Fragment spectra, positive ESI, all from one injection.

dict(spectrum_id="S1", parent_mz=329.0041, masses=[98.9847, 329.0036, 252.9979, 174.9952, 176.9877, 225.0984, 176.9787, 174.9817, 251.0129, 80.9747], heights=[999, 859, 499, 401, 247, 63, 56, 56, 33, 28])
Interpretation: Best ion formula, uncertain: C10H14KN2O4S2+. This scan alone may not settle the call. RT 3.4 min.
Assigned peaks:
- 98.9847: C2H4KO2+
- 174.9817: C4H3N2O4S+
- 174.9952: C3H8KN2O2S+
- 176.9877: C6H6KN2S+
- 329.0036: precursor

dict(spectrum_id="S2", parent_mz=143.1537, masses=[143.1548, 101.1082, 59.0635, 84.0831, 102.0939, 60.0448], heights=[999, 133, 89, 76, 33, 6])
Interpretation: Ion C8H19N2+, likely [M+H]+ of C8H18N2; structure open. RT 3.4 min.

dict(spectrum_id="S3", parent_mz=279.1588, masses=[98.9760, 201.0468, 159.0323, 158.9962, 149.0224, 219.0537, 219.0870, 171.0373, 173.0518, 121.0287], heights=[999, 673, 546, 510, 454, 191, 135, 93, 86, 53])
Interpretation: Reads as calcium adduct ion (CaC10H27N2O4+). RT 3.4 min.

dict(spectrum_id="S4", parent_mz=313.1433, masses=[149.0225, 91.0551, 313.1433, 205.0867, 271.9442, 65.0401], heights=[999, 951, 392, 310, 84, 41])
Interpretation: Ion formula C19H21O4+; adduct and structure open. This scan alone may not settle the call. RT 3.4 min.
Assigned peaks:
- 91.0551: C7H7+
- 205.0867: C12H13O3+
- 313.1433: precursor

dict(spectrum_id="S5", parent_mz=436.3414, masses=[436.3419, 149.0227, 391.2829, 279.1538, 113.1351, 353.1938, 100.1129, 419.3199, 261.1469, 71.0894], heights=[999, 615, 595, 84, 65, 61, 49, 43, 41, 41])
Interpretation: Best ion formula, uncertain: C26H46NO4+. This scan alone may not settle the call. RT 3.4 min.
Assigned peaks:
- 149.0227: C8H5O3+
- 391.2829: C24H39O4+ (loss of C2H7N)
- 436.3419: precursor

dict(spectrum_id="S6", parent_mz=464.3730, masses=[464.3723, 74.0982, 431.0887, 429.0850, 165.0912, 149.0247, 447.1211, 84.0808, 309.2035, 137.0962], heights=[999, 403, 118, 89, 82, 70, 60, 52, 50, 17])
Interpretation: Best ion formula, uncertain: C28H50NO4+. This scan alone may not settle the call. RT 3.4 min.

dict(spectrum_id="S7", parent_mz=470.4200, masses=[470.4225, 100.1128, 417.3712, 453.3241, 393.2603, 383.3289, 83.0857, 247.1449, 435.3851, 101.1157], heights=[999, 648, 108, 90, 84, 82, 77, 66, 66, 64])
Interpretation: Ion formula C28H56NO4+; adduct and structure open. This scan alone may not settle the call. RT 3.5 min.
Assigned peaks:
- 83.0857: C6H11+
- 417.3712: C28H49O2+ (loss of 2 H2O + NH3)
- 435.3851: C28H51O3+ (loss of H2O + NH3)
- 470.4225: precursor

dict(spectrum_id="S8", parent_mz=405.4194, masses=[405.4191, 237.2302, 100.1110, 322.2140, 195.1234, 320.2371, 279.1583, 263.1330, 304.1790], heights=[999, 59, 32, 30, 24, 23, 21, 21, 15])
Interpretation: Best ion formula, uncertain: C27H53N2+. This scan alone may not settle the call. RT 3.5 min.

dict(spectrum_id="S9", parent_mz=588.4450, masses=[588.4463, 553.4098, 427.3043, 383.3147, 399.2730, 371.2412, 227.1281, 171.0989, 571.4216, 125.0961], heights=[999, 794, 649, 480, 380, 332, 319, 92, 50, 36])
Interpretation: Best ion formula, uncertain: C32H62NO8+. RT 3.5 min.
Assigned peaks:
- 125.0961: C8H13O+
- 227.1281: C12H19O4+
- 371.2412: C20H35O6+
- 383.3147: C23H43O4+
- 399.2730: C22H39O6+
- 427.3043: C24H43O6+
- 553.4098: C32H57O7+ (loss of H2O + NH3)
- 571.4216: C32H59O8+ (loss of NH3)
- 588.4463: precursor

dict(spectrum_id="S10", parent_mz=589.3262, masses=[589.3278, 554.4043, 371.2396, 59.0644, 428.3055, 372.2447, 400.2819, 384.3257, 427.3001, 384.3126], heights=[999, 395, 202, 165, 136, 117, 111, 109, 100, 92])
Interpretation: Best ion formula, uncertain: C35H45N2O6+. This ion alone may not settle the call. RT 3.5 min.

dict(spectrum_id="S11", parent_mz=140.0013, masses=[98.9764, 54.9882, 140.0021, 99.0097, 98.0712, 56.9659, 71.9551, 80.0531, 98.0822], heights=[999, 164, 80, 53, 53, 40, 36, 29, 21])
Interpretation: Likely inorganic or metal-containing ion. RT 3.5 min.

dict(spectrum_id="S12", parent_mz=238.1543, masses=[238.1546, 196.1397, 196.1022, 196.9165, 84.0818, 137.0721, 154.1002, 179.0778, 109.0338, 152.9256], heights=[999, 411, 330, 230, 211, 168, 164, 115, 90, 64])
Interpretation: Best ion formula, uncertain: C12H20N3O2+. This scan alone may not settle the call. RT 3.5 min.

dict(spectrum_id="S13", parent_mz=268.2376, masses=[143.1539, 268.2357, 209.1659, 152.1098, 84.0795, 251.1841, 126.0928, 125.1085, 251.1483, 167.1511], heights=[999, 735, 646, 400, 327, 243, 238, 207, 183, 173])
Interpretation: Neutral losses: C3H9N to 209.1659. Fragments with one fitting formula: 143.1539 C8H19N2+, 125.1085 C7H13N2+. No confident formula. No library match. RT 3.5 min.

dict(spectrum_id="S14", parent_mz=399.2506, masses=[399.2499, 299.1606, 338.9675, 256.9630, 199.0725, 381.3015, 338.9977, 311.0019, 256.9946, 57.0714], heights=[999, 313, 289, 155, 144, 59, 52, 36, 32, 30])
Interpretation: [M+H]+ of C18H39O7P, probably Tri(butoxyethyl)phosphate, CCCCOCCOP(=O)(OCCOCCCC)OCCOCCCC. RT 3.5 min.

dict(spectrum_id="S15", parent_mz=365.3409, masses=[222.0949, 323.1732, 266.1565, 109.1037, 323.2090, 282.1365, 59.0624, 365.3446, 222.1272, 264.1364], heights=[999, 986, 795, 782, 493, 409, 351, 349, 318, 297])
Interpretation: Best ion formula, uncertain: C24H45O2+. This scan alone may not settle the call. RT 3.6 min.

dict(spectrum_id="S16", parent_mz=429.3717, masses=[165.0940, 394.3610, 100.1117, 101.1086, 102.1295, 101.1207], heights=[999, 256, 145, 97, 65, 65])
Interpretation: Fragments with one fitting formula: 101.1086 C5H13N2+, 100.1117 C6H14N+. No confident formula. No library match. RT 3.6 min.

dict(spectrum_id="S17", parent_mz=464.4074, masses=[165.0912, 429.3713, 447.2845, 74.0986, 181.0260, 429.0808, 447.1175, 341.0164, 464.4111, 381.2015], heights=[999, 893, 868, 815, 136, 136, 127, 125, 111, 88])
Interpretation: Best ion formula, uncertain: C29H54NO3+. This scan alone may not settle the call. RT 3.6 min.

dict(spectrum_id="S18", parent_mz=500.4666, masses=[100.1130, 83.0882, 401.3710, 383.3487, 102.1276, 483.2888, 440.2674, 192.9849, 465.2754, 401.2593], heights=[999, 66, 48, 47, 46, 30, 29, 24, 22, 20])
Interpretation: Fragments with one fitting formula: 100.1130 C6H14N+. Ranked ion formulas (unconfirmed): C30H62NO4+ (score 0.48, explains 35%). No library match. RT 3.6 min.

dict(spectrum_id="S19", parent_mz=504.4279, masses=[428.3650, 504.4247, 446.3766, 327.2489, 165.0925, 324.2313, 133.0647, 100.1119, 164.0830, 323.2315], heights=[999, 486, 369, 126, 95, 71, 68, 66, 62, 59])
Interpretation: Fragments with one fitting formula: 165.0925 C10H13O2+, 100.1119 C6H14N+. No confident formula. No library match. RT 3.6 min.

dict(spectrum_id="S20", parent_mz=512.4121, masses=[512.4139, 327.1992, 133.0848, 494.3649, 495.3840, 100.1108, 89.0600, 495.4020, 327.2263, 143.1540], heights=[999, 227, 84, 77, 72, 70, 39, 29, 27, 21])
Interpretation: Best ion formula, uncertain: C26H58NO8+. This scan alone may not settle the call. RT 3.7 min.

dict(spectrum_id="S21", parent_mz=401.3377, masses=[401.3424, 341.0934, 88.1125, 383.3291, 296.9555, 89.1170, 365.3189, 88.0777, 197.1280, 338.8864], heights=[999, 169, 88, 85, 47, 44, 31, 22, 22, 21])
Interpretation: Neutral losses: H2O to 383.3291, 2 H2O to 365.3189. Fragments with one fitting formula: 88.1125 C5H14N+. No confident formula. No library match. RT 3.8 min.

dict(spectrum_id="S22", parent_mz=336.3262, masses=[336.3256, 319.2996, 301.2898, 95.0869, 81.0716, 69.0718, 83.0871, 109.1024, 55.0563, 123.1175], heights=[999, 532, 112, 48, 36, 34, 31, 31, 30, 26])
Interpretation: Ion formula C22H42NO+; adduct and structure open. This scan alone may not settle the call. RT 3.8 min.
Assigned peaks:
- 109.1024: C8H13+
- 123.1175: C9H15+
- 301.2898: C22H37+ (loss of H2O + NH3)
- 319.2996: C22H39O+ (loss of NH3)
- 336.3256: precursor

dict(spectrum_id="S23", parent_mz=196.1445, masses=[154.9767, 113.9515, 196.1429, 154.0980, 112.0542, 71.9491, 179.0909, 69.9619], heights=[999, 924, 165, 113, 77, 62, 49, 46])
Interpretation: Best ion formula, uncertain: C10H18N3O+. This ion alone may not settle the call. Some main peaks are unassigned, so the spectrum may be mixed. RT 3.8 min.

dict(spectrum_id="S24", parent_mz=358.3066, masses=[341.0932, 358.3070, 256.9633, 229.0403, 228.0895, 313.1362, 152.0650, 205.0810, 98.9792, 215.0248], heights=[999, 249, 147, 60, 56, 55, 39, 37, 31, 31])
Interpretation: Ion formula C22H41NNaO+; adduct and structure open. This ion alone may not settle the call. Some main peaks are unassigned, so the spectrum may be mixed. RT 3.8 min.

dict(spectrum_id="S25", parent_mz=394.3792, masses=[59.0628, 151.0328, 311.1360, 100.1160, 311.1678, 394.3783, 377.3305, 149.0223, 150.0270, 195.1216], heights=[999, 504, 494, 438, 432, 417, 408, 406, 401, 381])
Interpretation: No confident formula. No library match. RT 3.8 min.

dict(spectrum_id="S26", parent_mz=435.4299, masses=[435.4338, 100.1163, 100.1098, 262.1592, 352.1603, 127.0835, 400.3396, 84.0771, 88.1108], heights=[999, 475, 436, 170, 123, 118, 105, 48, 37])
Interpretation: Best ion formula, uncertain: C28H55N2O+. This scan alone may not settle the call. RT 3.8 min.

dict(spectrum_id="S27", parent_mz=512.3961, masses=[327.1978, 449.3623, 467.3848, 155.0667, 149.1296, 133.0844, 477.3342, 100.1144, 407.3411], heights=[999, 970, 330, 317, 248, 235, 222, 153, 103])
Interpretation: Best ion formula, uncertain: C29H54NO6+. This scan alone may not settle the call. RT 3.8 min.

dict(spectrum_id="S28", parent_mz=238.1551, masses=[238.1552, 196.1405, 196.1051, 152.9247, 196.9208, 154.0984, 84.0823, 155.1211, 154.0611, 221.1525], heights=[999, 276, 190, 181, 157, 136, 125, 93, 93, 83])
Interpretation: Best ion formula, uncertain: C12H20N3O2+. This ion alone may not settle the call. RT 3.9 min.

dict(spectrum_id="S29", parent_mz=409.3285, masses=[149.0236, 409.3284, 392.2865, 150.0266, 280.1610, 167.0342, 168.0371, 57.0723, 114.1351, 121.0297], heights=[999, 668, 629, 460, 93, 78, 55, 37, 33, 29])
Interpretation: Ion formula C23H46NaO4+; adduct and structure open. This ion alone may not settle the call. RT 4.0 min.

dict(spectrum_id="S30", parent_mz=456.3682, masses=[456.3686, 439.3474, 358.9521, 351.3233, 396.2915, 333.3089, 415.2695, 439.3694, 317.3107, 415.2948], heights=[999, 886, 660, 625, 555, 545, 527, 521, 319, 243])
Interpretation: Best ion formula, uncertain: C26H50NO5+. This scan alone may not settle the call. RT 4.0 min.

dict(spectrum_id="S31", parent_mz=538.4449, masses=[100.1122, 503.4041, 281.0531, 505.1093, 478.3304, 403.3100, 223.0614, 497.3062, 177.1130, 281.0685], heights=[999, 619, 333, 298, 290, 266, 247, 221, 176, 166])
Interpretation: Fragments with one fitting formula: 100.1122 C6H14N+. No confident formula. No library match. RT 4.0 min.

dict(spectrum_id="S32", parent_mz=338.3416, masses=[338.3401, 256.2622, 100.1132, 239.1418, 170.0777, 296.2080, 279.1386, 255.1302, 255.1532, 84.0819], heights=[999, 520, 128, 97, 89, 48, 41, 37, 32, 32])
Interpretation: Best ion formula, uncertain: C22H44NO+. RT 4.2 min.

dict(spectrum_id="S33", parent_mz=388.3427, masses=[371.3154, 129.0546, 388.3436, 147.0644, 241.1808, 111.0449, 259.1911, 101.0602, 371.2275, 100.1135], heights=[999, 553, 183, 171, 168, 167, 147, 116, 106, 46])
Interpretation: [M+NH4]+ of C22H42O4, probably Di(2-ethylhexyl) adipate, CCCCC(CC)COC(=O)CCCCC(=O)OCC(CC)CCCC. Likely class: Fatty Acyls. RT 4.2 min.
Assigned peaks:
- 101.0602: C5H9O2+
- 111.0449: C6H7O2+
- 129.0546: C6H9O3+
- 259.1911: C14H27O4+ (piece *OC(=O)CCCCC(=O)OCC(CC)CCCC)
- 371.3154: C22H43O4+ (loss of NH3)
- 388.3436: precursor
Possible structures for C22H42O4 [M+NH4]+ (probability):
- Di(2-ethylhexyl) adipate, CCCCC(CC)COC(=O)CCCCC(=O)OCC(CC)CCCC 0.84
- Dioctyl adipate, CCCCCCCCOC(=O)CCCCC(=O)OCCCCCCCC 0.07
- something else 0.09

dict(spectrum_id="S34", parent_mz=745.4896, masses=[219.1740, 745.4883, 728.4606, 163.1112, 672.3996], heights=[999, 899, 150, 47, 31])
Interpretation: Tentatively CC(C)(C)c1cc(Cn2c(=O)n(Cc3cc(C(C)(C)C)c(O)c(C(C)(C)C)c3)c(=O)n(Cc3cc(C(C)(C)C)c(O)c(C(C)(C)C)c3)c2=O)ccc1O (C44H61N3O6, [M+NH4]+). RT 4.2 min.
Assigned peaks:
- 163.1112: C11H15O+
- 219.1740: C15H23O+
- 728.4606: C44H62N3O6+ (loss of NH3)
- 745.4883: precursor
Possible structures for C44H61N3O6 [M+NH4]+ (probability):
- CC(C)(C)c1cc(Cn2c(=O)n(Cc3cc(C(C)(C)C)c(O)c(C(C)(C)C)c3)c(=O)n(Cc3cc(C(C)(C)C)c(O)c(C(C)(C)C)c3)c2=O)ccc1O 0.67
- something else 0.33

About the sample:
Source: Homo sapiens
Method: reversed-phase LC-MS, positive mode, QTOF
Treatment: peak exercise
Clinical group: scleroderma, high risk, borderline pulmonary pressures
Material: plasma
Data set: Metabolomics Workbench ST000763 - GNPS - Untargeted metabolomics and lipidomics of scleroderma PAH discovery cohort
